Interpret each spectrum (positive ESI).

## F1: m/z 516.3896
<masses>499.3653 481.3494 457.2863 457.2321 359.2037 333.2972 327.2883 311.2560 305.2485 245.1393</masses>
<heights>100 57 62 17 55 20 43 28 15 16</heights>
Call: Precursor loses H2O + NH3 to 481.3494. Retention 1.9 min.

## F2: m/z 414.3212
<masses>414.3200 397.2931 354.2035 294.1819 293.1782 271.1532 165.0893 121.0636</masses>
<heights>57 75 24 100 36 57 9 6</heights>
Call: Ion C23H44NO5+, likely [M+NH4]+ of C23H40O5; structure open. Retention 1.6 min.

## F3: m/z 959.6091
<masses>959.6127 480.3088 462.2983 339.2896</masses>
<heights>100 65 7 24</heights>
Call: Best ion formula, uncertain: C46H93N2O14P2+. Class: Glycerophospholipids. Retention 1.9 min.
Peak formulas, by exact mass: m/z 339.2896 C21H39O3+; m/z 959.6127 precursor

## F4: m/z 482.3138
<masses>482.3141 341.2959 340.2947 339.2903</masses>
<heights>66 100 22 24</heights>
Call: Best ion formula, uncertain: C23H47NO7P+. What was isolated is the M+2 isotope of that ion. Retention 1.7 min.

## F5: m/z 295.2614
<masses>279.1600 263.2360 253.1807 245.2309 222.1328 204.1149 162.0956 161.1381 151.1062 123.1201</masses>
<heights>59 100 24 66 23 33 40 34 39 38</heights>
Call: No confident match or formula. Retention 2.0 min.

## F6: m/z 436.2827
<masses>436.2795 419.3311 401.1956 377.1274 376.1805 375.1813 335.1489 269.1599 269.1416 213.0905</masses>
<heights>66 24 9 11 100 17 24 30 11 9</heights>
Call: Best ion formula, uncertain: C21H43NO6P+. Another ion of the same compound would help confirm this. Retention 1.7 min.

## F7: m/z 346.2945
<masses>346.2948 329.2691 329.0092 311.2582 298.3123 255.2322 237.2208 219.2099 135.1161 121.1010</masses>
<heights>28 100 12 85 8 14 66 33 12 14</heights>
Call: Ion C19H40NO4+, likely [M+NH4]+ of C19H36O4; structure open. Retention 2.1 min.
Peak formulas, by exact mass: m/z 121.1010 C9H13+; m/z 135.1161 C10H15+; m/z 219.2099 C16H27+; m/z 237.2208 C16H29O+; m/z 255.2322 C16H31O2+; m/z 311.2582 C19H35O3+; m/z 329.2691 C19H37O4+; m/z 346.2948 precursor

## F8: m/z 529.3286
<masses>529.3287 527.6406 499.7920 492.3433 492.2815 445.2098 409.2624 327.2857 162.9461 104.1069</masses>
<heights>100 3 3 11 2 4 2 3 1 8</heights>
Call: Low-mass fragments fit 104.1069 C5H14NO+. Possible markers: 104.1069 (choline). Retention 2.1 min.

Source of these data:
Organism or sample type: Aedes albopictus
This injection: treatment: long day photoperiod (16h light:8h dark), non-diapause; time: 11 days post-oviposition; material: eggs; method: QTOF positive mode
Study: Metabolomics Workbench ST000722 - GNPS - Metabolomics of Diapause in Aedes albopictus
Tags: Metabolomics Workbench, ST000722, MS analysis
Accession: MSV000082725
